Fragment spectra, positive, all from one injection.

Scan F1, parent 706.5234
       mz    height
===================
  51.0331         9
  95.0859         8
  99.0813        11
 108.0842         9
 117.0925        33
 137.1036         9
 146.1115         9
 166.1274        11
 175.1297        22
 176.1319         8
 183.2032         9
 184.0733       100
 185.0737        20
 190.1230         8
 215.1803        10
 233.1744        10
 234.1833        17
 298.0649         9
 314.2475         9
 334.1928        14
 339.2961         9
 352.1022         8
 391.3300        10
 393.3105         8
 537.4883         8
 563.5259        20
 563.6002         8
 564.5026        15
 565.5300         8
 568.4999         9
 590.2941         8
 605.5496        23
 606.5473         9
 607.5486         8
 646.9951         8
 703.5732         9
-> By mass alone: 99.0813 C6H11O+, 95.0859 C7H11+. Observed at 563 s.

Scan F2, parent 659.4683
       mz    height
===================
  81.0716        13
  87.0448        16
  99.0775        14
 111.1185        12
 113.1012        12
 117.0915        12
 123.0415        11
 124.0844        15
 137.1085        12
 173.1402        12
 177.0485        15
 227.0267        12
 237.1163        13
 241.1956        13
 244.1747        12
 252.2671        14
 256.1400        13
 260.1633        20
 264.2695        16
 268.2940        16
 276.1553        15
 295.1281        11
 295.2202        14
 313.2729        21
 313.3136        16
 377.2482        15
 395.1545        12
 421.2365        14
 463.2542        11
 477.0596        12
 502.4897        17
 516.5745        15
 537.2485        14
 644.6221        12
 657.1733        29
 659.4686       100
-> Best ion formula, uncertain: C34H68NaO10+. Another ion of the same compound would help confirm this. Much of the strong signal is not assigned to this ion. Observed at 572 s.

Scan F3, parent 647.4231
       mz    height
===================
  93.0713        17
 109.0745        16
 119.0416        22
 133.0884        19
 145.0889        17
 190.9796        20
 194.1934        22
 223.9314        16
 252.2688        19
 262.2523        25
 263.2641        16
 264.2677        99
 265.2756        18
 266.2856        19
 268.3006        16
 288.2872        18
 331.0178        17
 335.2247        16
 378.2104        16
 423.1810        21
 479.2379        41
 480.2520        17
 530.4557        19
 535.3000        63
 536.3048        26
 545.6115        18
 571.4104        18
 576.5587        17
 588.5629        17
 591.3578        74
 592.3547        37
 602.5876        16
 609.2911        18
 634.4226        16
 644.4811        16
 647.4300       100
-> Losses from the precursor: C4H8 to 591.3578. By mass alone: 93.0713 C7H9+. Observed at 639 s.

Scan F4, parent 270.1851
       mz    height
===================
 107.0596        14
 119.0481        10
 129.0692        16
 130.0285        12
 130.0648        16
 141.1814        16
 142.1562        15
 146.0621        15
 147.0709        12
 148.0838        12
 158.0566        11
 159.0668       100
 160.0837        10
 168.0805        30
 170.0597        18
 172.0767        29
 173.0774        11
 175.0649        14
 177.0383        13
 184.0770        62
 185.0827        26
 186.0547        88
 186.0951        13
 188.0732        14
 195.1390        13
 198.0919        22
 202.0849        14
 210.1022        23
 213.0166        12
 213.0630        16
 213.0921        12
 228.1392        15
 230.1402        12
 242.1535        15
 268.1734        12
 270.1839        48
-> Losses from the precursor: C2H4 to 242.1535, C3H6 to 228.1392. Observed at 648 s.

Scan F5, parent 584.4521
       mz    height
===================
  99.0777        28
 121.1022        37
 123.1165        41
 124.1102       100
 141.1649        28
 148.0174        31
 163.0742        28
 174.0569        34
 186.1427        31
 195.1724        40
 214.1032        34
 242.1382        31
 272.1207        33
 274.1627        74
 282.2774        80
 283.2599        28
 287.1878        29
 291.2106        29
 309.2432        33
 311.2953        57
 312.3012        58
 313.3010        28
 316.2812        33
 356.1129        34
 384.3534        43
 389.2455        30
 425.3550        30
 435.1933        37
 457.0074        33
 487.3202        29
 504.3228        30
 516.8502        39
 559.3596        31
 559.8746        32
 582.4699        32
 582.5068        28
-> By mass alone: 141.1649 C10H21+, 121.1022 C9H13+. Observed at 654 s.

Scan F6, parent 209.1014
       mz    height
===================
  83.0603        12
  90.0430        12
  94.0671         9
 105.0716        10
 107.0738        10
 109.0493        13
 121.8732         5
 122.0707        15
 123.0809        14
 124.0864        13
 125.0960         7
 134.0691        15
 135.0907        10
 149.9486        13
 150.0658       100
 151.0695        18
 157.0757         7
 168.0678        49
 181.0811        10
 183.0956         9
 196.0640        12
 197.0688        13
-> Losses from the precursor: C2H5NO2 to 134.0691. By mass alone: 83.0603 C4H7N2+. Observed at 716 s.

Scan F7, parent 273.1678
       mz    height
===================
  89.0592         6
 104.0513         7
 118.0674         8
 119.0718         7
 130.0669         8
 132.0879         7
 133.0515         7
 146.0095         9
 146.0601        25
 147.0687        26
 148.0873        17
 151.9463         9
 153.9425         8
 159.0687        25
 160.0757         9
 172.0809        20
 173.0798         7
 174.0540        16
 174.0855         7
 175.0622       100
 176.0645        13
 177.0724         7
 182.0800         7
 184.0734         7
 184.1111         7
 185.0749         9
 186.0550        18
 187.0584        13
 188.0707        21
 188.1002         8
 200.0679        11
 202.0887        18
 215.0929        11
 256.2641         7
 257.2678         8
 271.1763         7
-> By mass alone: 89.0592 C4H9O2+. Observed at 729 s.

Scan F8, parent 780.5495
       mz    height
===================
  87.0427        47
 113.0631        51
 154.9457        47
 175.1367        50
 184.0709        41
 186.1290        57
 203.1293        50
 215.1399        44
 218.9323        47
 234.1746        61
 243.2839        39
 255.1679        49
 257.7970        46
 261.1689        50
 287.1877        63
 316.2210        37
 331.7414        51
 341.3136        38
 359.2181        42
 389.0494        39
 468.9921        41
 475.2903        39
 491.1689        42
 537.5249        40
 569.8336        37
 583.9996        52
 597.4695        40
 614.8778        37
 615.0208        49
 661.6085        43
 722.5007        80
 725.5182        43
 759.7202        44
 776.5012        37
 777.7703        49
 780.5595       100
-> Best ion formula, uncertain: C42H80NNaO8P+. A better scan would help confirm this. Observed at 748 s.

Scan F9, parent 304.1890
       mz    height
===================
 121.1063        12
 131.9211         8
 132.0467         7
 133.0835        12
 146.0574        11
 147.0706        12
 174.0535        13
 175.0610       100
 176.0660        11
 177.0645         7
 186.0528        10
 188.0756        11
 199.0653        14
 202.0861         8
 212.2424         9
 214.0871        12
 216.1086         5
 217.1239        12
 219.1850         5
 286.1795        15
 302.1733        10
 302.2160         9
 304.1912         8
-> Best ion formula, uncertain: C18H26NO3+. Much of the strong signal is not assigned to this ion. Observed at 767 s.

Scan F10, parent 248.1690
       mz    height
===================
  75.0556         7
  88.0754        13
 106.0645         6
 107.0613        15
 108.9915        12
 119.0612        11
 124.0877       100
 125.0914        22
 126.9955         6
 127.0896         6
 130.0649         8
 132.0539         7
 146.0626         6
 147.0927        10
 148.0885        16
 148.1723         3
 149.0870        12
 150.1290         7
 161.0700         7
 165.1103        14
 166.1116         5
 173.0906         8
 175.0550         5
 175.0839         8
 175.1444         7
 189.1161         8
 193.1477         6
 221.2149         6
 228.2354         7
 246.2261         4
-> By mass alone: 88.0754 C4H10NO+. Observed at 793 s.

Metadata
Species named by the depositors: Homo sapiens
Acquired on: maXis
Preparation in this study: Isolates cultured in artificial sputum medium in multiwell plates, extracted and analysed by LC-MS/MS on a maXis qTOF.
Medium: artificial sputum medium
Material: culture
Dataset: CF Strains ASM Media
Tags: Cystic Fibrosis, isolates, pathogen
MassIVE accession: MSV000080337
